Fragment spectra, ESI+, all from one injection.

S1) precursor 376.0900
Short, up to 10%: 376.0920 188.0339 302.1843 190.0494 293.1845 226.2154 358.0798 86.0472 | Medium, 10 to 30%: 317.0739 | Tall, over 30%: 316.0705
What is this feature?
Mass differences fit C2H4O2 to 316.0705. Formula candidates: C18H16F2N3O2S+ 0.12. Retention 9.1 min.

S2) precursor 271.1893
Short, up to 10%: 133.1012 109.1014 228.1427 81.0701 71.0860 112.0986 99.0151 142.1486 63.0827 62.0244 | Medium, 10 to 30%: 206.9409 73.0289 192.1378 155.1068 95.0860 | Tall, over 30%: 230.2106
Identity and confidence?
Tentative composition C15H27O4+. May be an in-source fragment. Much of the strong signal is not assigned to this ion. Retention 9.6 min.

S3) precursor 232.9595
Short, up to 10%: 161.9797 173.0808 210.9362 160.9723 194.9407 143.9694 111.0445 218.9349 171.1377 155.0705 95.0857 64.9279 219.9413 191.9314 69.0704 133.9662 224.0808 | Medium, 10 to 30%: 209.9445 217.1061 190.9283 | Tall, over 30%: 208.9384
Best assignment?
Likely inorganic or metal-containing ion. Retention 9.0 min.

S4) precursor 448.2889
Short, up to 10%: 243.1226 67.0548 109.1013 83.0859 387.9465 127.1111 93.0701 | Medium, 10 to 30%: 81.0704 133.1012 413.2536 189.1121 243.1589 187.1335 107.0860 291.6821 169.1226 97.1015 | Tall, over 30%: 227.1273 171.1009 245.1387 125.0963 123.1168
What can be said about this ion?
Tentative composition C22H42NO8+. Retention 8.7 min.
Peak assignments: 67.0548 C5H7+; 81.0704 C6H9+; 83.0859 C6H11+; 93.0701 C7H9+; 97.1015 C7H13+; 107.0860 C8H11+; 109.1013 C8H13+; 123.1168 C9H15+; 125.0963 C8H13O+; 127.1111 C8H15O+; 133.1012 C10H13+; 169.1226 C10H17O2+; 171.1009 C9H15O3+; 187.1335 C10H19O3+; 189.1121 C9H17O4+; 227.1273 C12H19O4+; 243.1226 C12H19O5+; 243.1589 C13H23O4+; 245.1387 C12H21O5+; 413.2536 C22H37O7+

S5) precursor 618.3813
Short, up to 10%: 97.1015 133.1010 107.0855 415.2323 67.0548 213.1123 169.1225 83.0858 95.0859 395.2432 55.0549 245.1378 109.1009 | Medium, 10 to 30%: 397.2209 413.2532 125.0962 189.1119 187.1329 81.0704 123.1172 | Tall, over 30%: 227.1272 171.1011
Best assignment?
Tentative composition C31H56NO11+. Retention 9.3 min.
Peak assignments: 55.0549 C4H7+; 67.0548 C5H7+; 81.0704 C6H9+; 83.0858 C6H11+; 95.0859 C7H11+; 97.1015 C7H13+; 107.0855 C8H11+; 109.1009 C8H13+; 123.1172 C9H15+; 125.0962 C8H13O+; 133.1010 C10H13+; 169.1225 C10H17O2+; 171.1011 C9H15O3+; 187.1329 C10H19O3+; 189.1119 C9H17O4+; 213.1123 C11H17O4+; 227.1272 C12H19O4+; 245.1378 C12H21O5+; 395.2432 C22H35O6+; 397.2209 C21H33O7+; 413.2532 C22H37O7+; 415.2323 C21H35O8+

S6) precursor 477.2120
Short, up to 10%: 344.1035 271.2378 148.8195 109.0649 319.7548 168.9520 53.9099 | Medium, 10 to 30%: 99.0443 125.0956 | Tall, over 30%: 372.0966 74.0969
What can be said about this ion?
Small ions: 109.0649 C7H9O+, 99.0443 C5H7O2+, 74.0969 C4H12N+. Retention 8.9 min.

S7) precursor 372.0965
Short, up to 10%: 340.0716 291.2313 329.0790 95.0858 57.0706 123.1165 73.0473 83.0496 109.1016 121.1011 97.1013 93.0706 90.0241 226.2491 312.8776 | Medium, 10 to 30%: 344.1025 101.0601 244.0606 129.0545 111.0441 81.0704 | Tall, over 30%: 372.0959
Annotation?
Tentative composition C21H14N3O4+. This scan alone may not settle the call. Retention 9.8 min.

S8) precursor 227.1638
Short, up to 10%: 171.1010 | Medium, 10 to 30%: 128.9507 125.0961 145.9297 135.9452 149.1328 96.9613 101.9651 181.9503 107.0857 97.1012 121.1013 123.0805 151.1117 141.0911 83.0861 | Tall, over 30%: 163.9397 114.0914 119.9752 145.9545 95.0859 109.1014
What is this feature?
Tentative composition C13H23O3+. Much of the strong signal is not assigned to this ion. Retention 9.3 min.

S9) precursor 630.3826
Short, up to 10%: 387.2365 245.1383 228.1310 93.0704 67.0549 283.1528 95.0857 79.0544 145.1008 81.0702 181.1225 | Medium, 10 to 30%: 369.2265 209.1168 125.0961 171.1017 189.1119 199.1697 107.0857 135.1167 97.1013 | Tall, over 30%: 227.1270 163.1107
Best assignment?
C32H56NO11+; most likely C32H52O11 as [M+NH4]+. No structure assigned. Retention 9.2 min.
Peak assignments: 67.0549 C5H7+; 79.0544 C6H7+; 81.0702 C6H9+; 93.0704 C7H9+; 95.0857 C7H11+; 97.1013 C7H13+; 107.0857 C8H11+; 125.0961 C8H13O+; 135.1167 C10H15+; 145.1008 C11H13+; 163.1107 C11H15O+; 171.1017 C9H15O3+; 181.1225 C11H17O2+; 189.1119 C9H17O4+; 199.1697 C12H23O2+; 209.1168 C12H17O3+; 227.1270 C12H19O4+; 245.1383 C12H21O5+; 283.1528 C15H23O5+; 369.2265 C20H33O6+; 387.2365 C20H35O7+

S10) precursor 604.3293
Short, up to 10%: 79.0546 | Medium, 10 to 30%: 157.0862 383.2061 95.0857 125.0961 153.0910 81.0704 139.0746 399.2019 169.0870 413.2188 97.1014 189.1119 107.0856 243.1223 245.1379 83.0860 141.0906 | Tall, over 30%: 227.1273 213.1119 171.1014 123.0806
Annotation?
Small ions: 157.0862 C8H13O3+, 125.0961 C8H13O+, 123.0806 C8H11O+, 107.0856 C8H11+, 97.1014 C7H13+, 95.0857 C7H11+, 83.0860 C6H11+, 81.0704 C6H9+, 79.0546 C6H7+. Formula candidates: C29H50NO12+ 0.22. Retention 8.8 min.

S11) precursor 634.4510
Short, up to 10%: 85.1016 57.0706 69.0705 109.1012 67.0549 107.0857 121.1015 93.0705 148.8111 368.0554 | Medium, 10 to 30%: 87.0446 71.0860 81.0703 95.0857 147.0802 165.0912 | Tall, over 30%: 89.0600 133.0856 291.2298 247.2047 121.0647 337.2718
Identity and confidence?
Tentatively Nonoxynol-9, CCCCCCCCCc1ccc(OCCOCCOCCOCCOCCOCCOCCOCCOCCO)cc1 (C33H60O10, [M+NH4]+). Likely class: Phenol ethers. Retention 9.7 min.
Peak assignments: 57.0706 C4H9+; 67.0549 C5H7+; 69.0705 C5H9+; 71.0860 C5H11+; 81.0703 C6H9+; 85.1016 C6H13+; 87.0446 C4H7O2+; 89.0600 C4H9O2+; 93.0705 C7H9+; 95.0857 C7H11+; 107.0857 C8H11+; 109.1012 C8H13+; 121.0647 C8H9O+; 121.1015 C9H13+; 133.0856 C6H13O3+; 147.0802 C10H11O+; 165.0912 C10H13O2+; 247.2047 C17H27O+; 337.2718 C21H37O3+
Structure candidates for C33H60O10 [M+NH4]+, most likely first: 0.55 Nonoxynol-9, CCCCCCCCCc1ccc(OCCOCCOCCOCCOCCOCCOCCOCCOCCO)cc1; 0.08 CCC(C)CCC(CC)c1ccc(OCCOCCOCCOCCOCCOCCOCCOCCOCCO)cc1; 0.04 CCC(C)CC(C)(CC)c1ccc(OCCOCCOCCOCCOCCOCCOCCOCCOCCO)cc1; 0.33 none of these

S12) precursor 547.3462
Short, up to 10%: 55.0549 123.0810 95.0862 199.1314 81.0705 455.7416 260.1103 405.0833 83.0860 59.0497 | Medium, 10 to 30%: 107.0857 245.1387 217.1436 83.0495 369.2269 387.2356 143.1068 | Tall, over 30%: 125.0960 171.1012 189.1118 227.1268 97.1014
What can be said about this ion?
Formula candidates: C28H51O10+ 0.72. If right, neutral C28H50O10, [M+H]+. If C28H51O10+: peaks explained: 387.2356 C20H35O7+, 369.2269 C20H33O6+, 245.1387 C12H21O5+, 227.1268 C12H19O4+, 217.1436 C11H21O4+, 189.1118 C9H17O4+, 171.1012 C9H15O3+, 143.1068 C8H15O2+, 125.0960 C8H13O+, 123.0810 C8H11O+, 107.0857 C8H11+, 97.1014 C7H13+, 95.0862 C7H11+, 83.0860 C6H11+, 83.0495 C5H7O+, 81.0705 C6H9+, 59.0497 C3H7O+, 55.0549 C4H7+. Retention 8.8 min.

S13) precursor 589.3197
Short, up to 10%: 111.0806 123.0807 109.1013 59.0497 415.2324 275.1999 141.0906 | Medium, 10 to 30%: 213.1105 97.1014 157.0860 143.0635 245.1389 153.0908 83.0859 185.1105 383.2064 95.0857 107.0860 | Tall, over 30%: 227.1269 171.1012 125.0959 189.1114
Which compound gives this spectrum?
Tentative composition C29H49O12+. Retention 8.9 min.
Peak assignments: 59.0497 C3H7O+; 83.0859 C6H11+; 95.0857 C7H11+; 97.1014 C7H13+; 107.0860 C8H11+; 109.1013 C8H13+; 111.0806 C7H11O+; 123.0807 C8H11O+; 125.0959 C8H13O+; 141.0906 C8H13O2+; 153.0908 C9H13O2+; 157.0860 C8H13O3+; 171.1012 C9H15O3+; 189.1114 C9H17O4+; 227.1269 C12H19O4+; 245.1389 C12H21O5+; 275.1999 C18H27O2+; 383.2064 C20H31O7+; 415.2324 C21H35O8+

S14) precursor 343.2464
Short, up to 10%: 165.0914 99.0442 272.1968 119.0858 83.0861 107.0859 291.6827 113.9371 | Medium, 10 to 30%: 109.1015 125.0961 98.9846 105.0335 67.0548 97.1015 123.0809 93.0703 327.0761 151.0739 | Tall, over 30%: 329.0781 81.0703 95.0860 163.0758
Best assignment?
Small ions: 123.0809 C8H11O+, 119.0858 C9H11+, 109.1015 C8H13+, 107.0859 C8H11+, 99.0442 C5H7O2+, 97.1015 C7H13+, 95.0860 C7H11+, 93.0703 C7H9+, 83.0861 C6H11+, 81.0703 C6H9+, 67.0548 C5H7+. Retention 9.2 min.

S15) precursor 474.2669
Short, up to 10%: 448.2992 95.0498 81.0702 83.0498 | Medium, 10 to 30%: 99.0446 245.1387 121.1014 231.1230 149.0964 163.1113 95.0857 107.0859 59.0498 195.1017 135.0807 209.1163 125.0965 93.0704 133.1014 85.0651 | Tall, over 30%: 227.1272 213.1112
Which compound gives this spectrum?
Tentative composition C23H40NO9+. Retention 8.6 min.
Peak assignments: 59.0498 C3H7O+; 81.0702 C6H9+; 83.0498 C5H7O+; 85.0651 C5H9O+; 93.0704 C7H9+; 95.0498 C6H7O+; 95.0857 C7H11+; 99.0446 C5H7O2+; 107.0859 C8H11+; 121.1014 C9H13+; 125.0965 C8H13O+; 133.1014 C10H13+; 135.0807 C9H11O+; 149.0964 C10H13O+; 163.1113 C11H15O+; 195.1017 C11H15O3+; 209.1163 C12H17O3+; 213.1112 C11H17O4+; 227.1272 C12H19O4+; 231.1230 C11H19O5+; 245.1387 C12H21O5+

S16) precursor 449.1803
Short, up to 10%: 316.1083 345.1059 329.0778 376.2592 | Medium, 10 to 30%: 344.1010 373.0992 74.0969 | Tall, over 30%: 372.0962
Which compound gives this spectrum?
Small ions: 74.0969 C4H12N+. Formula candidates: C24H25N4O5+ 0.20. Retention 9.1 min.

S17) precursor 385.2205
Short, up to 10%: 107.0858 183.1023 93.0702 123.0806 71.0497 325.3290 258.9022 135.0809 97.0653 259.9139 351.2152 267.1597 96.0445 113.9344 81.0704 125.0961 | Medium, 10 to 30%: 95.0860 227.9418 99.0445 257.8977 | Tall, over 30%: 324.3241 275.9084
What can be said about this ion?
Tentative composition C20H33O7+. Much of the strong signal is not assigned to this ion. Retention 8.5 min.

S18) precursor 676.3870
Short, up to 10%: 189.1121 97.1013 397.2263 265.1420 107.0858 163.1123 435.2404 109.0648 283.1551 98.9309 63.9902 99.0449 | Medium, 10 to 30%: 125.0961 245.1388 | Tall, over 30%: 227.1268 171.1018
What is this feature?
C33H58NO13+; most likely C33H54O13 as [M+NH4]+. No structure assigned. Retention 8.9 min.
Peak assignments: 97.1013 C7H13+; 99.0449 C5H7O2+; 107.0858 C8H11+; 109.0648 C7H9O+; 125.0961 C8H13O+; 163.1123 C11H15O+; 171.1018 C9H15O3+; 189.1121 C9H17O4+; 227.1268 C12H19O4+; 245.1388 C12H21O5+; 265.1420 C15H21O4+; 283.1551 C15H23O5+

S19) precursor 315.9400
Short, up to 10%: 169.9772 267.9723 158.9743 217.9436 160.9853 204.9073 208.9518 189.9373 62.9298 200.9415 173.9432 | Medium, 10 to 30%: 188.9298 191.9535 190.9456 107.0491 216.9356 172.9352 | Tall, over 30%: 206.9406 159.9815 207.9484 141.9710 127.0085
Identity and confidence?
Likely inorganic or metal-containing ion. Retention 9.0 min.

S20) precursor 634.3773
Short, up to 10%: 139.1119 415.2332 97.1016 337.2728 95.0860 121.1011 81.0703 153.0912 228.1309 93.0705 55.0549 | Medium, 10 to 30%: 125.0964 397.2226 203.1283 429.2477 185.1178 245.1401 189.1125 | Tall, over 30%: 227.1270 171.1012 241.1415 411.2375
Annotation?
Tentative composition C31H56NO12+. Retention 9.2 min.
Peak assignments: 55.0549 C4H7+; 81.0703 C6H9+; 93.0705 C7H9+; 95.0860 C7H11+; 97.1016 C7H13+; 121.1011 C9H13+; 125.0964 C8H13O+; 139.1119 C9H15O+; 153.0912 C9H13O2+; 171.1012 C9H15O3+; 185.1178 C10H17O3+; 189.1125 C9H17O4+; 203.1283 C10H19O4+; 227.1270 C12H19O4+; 245.1401 C15H19NO2+•; 337.2728 C21H37O3+; 397.2226 C21H33O7+; 411.2375 C22H35O7+; 415.2332 C21H35O8+; 429.2477 C22H37O8+

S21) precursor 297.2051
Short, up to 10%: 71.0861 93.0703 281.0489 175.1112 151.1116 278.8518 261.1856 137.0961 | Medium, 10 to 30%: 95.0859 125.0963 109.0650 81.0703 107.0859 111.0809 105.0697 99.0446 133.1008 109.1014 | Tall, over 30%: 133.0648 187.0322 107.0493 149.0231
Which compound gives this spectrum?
Tentative composition C17H29O4+. Retention 8.6 min.
Peak assignments: 71.0861 C5H11+; 81.0703 C6H9+; 93.0703 C7H9+; 95.0859 C7H11+; 99.0446 C5H7O2+; 105.0697 C8H9+; 107.0493 C7H7O+; 107.0859 C8H11+; 109.0650 C7H9O+; 109.1014 C8H13+; 111.0809 C7H11O+; 125.0963 C8H13O+; 133.0648 C9H9O+; 133.1008 C10H13+; 137.0961 C9H13O+; 151.1116 C10H15O+; 261.1856 C17H25O2+
Structure candidates for C17H28O4 [M+H]+, most likely first: 0.21 Albocycline K3, CC1=CC=CC(C)(O)CCC(=O)OC(C)C(C)CCC1O; 0.10 5,6-Dihydrocineromycin B, CC1=CCCC(C)C(C)OC(=O)C=CC(C)(O)CCC1O; 0.06 CC(=O)OCC=C(C)CCC1OC1(C)CCC1OC1(C)C; 0.04 CC(=O)OCC=C(C)CCC=C(C)CCC1OC1(C)CO; 0.59 none of these

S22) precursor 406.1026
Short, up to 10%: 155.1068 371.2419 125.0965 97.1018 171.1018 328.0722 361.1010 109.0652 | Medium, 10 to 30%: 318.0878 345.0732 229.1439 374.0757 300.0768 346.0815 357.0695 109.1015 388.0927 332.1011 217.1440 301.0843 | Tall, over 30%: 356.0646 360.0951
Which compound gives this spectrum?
C21H16N3O6+; most likely C21H15N3O6 as [M+H]+. No structure assigned. Retention 8.6 min.
Peak assignments: 109.0652 C7H9O+; 300.0768 C18H10N3O2+; 318.0878 C18H12N3O3+; 328.0722 C19H10N3O3+; 332.1011 C19H14N3O3+; 345.0732 C19H11N3O4+•; 346.0815 C19H12N3O4+; 374.0757 C20H12N3O5+; 388.0927 C21H14N3O5+

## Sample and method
Listed for the study as a whole: Bacteria, Fungi
Mass spectrometer: Q Exactive Plus
Study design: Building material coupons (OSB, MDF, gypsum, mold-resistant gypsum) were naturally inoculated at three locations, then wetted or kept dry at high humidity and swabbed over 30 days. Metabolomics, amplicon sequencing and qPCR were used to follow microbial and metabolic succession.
Material: building material coupon swab
Setting: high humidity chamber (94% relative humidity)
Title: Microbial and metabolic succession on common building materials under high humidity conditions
Keywords: metabolomics, built environment
